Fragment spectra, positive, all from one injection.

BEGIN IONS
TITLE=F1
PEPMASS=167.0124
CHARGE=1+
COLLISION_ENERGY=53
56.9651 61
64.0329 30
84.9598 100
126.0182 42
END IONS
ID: Reads as inorganic or metal-containing ion. This scan alone may not settle the call. Confidence 0.78. Observed at 22.0 min.

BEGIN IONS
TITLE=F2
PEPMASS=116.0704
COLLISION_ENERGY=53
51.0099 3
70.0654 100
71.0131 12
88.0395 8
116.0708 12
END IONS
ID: Tentatively Proline, O=C(O)C1CCCN1 (C5H9NO2, [M+H]+). Likely class: Carboxylic acids and derivatives. Confidence 0.59. Observed at 22.0 min.
Chance of each structure for C5H9NO2 [M+H]+: Proline, O=C(O)C1CCCN1 59%; none of these 41%
Peak assignments: m/z 116.0708 precursor; m/z 88.0395 C3H6NO2+; m/z 71.0131 C3H3O2+; m/z 70.0654 C4H8N+

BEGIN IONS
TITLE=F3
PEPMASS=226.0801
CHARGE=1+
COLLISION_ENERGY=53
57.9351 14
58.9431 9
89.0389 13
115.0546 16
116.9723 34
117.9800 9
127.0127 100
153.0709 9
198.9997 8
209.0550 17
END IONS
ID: Ion formula C12H15ClNO+; adduct and structure open. What was isolated is the M+2 isotope of that ion. Observed at 22.0 min.

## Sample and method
Source: Rattus norvegicus
Instrument: Thermo Q Exactive Orbitrap
Treatment: vehicle (saline)
Material: serum
Health: control (group housed)
Time: 3 weeks treatment
Sample: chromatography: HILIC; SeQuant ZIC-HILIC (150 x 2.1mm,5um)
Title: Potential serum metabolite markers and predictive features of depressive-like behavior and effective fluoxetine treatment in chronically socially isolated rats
